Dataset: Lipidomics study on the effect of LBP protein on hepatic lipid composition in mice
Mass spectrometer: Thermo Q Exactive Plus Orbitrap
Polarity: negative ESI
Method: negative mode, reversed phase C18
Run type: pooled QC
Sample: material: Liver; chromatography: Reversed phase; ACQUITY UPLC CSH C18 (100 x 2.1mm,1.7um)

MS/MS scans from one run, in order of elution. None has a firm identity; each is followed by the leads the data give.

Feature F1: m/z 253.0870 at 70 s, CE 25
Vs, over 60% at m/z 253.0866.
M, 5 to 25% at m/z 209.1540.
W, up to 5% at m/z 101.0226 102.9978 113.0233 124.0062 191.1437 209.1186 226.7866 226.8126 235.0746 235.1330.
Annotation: Ion formula C16H13O3-; adduct and structure open. Another ion of the same compound would help confirm this. The spectrum may be mixed.

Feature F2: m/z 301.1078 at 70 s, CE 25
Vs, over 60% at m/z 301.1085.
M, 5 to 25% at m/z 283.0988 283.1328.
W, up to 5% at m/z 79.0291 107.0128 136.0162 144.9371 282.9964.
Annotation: Best ion formula, uncertain: C17H17O5-. This scan alone may not settle the call.

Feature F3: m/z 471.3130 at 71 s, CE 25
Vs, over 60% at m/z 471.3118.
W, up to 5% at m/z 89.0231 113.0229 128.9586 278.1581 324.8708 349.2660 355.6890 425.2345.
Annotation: Best ion formula, uncertain: C29H43O5-. This scan alone may not settle the call.

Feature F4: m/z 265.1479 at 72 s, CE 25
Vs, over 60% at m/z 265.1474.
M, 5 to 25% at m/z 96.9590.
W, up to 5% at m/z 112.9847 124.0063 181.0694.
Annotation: Best ion formula, uncertain: C12H25O4S-.

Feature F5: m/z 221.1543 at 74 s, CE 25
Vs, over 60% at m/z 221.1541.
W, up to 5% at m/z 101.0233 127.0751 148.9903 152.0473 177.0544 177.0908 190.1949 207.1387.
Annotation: Ion formula C14H21O2-; adduct and structure open. May be an in-source fragment.

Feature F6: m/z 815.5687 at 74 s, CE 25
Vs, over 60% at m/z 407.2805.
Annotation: Best ion formula, uncertain: C48H79O10-. Confidence 0.71.
Annotated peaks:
407.2805 C24H39O5-

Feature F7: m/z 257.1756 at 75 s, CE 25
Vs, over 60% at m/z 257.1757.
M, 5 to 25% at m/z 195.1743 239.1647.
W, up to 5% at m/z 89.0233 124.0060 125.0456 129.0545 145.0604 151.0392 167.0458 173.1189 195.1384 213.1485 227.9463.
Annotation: C14H25O4-; most likely C14H26O4 as [M-H]-. No structure assigned. Confidence 0.93.
Annotated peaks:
173.1189 C9H17O3- loss of C5H8O
195.1384 C12H19O2- loss of C2H6O2
195.1743 C13H23O- loss of CH2O3
213.1485 C12H21O3- loss of C2H4O
239.1647 C14H23O3- loss of H2O
257.1757 C14H25O4- precursor
Candidates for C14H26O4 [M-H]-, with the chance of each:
Tetradecanedioic acid, O=C(O)CCCCCCCCCCCCC(=O)O: 30%
2,3-dimethyldodecanedioic acid, CC(CCCCCCCCC(=O)O)C(C)C(=O)O: 4%
other: 66%

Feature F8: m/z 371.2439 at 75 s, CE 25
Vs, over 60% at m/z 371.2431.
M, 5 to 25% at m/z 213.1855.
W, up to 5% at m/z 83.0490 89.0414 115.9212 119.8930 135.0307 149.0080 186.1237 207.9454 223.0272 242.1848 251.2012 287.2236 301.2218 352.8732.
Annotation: Best ion formula, uncertain: C20H35O6-. This scan alone may not settle the call. Confidence 0.69.
Annotated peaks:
135.0307 C4H7O5-
149.0080 C4H5O6-
213.1855 C13H25O2-
251.2012 C16H27O2-
371.2431 C20H35O6- precursor

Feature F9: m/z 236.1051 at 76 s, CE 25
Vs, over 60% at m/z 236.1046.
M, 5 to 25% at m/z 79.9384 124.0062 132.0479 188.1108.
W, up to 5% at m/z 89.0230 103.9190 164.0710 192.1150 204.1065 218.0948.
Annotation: Losses from the precursor: H2O to 218.0948, CO2 to 192.1150.

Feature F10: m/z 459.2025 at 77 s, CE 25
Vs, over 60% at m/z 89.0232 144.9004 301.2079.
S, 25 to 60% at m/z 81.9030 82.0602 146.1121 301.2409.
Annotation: Best ion formula, uncertain: C25H31O8-.

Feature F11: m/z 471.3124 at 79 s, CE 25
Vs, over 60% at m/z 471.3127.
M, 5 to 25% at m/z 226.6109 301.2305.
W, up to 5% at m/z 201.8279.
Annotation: Best ion formula, uncertain: C29H43O5-. Another ion of the same compound would help confirm this.

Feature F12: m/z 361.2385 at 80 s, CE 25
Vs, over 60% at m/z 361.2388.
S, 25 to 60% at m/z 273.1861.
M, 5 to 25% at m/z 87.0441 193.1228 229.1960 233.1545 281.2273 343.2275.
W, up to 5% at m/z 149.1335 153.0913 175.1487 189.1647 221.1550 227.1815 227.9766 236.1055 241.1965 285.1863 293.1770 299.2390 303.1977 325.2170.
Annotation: C22H33O4-; most likely C22H34O4 as [M-H]-. No structure assigned. Class: Fatty Acyls. Confidence 0.99.
Annotated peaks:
87.0441 C4H7O2-
149.1335 C11H17-
153.0913 C9H13O2-
175.1487 C13H19-
189.1647 C14H21-
193.1228 C12H17O2-
221.1550 C14H21O2-
229.1960 C17H25-
233.1545 C15H21O2-
241.1965 C18H25-
273.1861 C18H25O2- loss of C4H8O2
281.2273 C21H29- loss of CH4O4
285.1863 C19H25O2- loss of C3H8O2
325.2170 C22H29O2- loss of 2 H2O
343.2275 C22H31O3- loss of H2O
361.2388 C22H33O4- precursor

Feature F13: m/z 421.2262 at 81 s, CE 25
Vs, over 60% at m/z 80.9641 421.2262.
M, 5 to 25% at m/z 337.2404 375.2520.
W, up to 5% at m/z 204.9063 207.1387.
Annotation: Best ion formula, uncertain: C20H37O7S-.

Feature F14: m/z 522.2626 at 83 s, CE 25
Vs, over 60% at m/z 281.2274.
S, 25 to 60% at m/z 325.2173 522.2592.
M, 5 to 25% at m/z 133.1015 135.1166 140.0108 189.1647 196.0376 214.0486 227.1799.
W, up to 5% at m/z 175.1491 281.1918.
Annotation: Tentatively the lipid LPE 22:7 (C27H42NO7P, [M-H]-). Confidence 0.57.
Annotated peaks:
133.1015 C10H13-
140.0108 C2H7NO4P-
175.1491 C13H19-
189.1647 C14H21-
196.0376 C5H11NO5P-
214.0486 C5H13NO6P-
227.1799 C17H23-
281.1918 C20H25O-
281.2274 C21H29-
325.2173 C22H29O2-
522.2592 C27H41NO7P- precursor

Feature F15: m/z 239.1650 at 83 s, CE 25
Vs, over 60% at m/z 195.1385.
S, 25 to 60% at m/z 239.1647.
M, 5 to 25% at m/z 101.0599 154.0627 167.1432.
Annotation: C14H23O3-; most likely C14H24O3 as [M-H]-. No structure assigned. Confidence 0.80.
Annotated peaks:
101.0599 C5H9O2-
154.0627 C8H10O3-•
167.1432 C11H19O- loss of C3H4O2
195.1385 C12H19O2- loss of C2H4O
239.1647 C14H23O3- precursor
Candidates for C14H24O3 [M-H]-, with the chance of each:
4-hydroxy-5-methyl-3-nonylideneoxolan-2-one, CCCCCCCCC=C1C(=O)OC(C)C1O: 12%
other: 88%

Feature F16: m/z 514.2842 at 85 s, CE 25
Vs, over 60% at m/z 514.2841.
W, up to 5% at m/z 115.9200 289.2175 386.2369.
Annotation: Best ion formula, uncertain: C26H44NO7S-. Confidence 0.52.
Annotated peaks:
289.2175 C19H29O2-
386.2369 C20H36NO4S-
514.2841 C26H44NO7S- precursor
Candidates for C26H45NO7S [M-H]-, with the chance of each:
Taurocholic acid, CC(CCC(=O)NCCS(=O)(=O)O)C1CCC2C3C(O)CC4CC(O)CCC4(C)C3CC(O)C12C: 11%
other: 89%

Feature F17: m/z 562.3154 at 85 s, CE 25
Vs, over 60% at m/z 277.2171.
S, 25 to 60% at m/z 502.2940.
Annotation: C27H49NO9P-; most likely C26H48NO7P as [M+HCOO]-. No structure assigned. Class: Glycerophospholipids. Confidence 0.95.
Annotated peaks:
277.2171 C18H29O2-
502.2940 C25H45NO7P- loss of C2H4O2

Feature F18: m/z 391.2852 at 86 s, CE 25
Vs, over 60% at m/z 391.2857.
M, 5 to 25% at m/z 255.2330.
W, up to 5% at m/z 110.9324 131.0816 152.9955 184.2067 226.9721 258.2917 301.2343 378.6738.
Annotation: Best ion formula, uncertain: C24H39O4-. Confidence 0.73.
Annotated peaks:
255.2330 C16H31O2-
391.2857 C24H39O4- precursor

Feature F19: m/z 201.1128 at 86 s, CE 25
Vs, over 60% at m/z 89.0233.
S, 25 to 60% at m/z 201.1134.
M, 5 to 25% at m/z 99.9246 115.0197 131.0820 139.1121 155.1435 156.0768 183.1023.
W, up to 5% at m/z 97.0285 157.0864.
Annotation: Best ion formula, uncertain: C10H17O4-. May be an in-source fragment. The spectrum may be mixed.

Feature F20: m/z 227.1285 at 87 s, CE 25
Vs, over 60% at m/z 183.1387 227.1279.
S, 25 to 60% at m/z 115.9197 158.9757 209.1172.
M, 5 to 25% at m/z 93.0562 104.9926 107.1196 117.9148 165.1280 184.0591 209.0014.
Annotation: Losses from the precursor: H2O to 209.1172, CO2 to 183.1387.

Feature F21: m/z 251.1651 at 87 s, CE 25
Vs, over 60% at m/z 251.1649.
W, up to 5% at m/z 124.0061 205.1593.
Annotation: Best ion formula, uncertain: C15H23O3-. Confidence 0.77.
Annotated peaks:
205.1593 C14H21O- loss of CH2O2
251.1649 C15H23O3- precursor

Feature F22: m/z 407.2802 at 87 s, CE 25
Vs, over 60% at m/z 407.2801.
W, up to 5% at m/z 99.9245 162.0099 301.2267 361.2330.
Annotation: Best ion formula, uncertain: C24H39O5-.
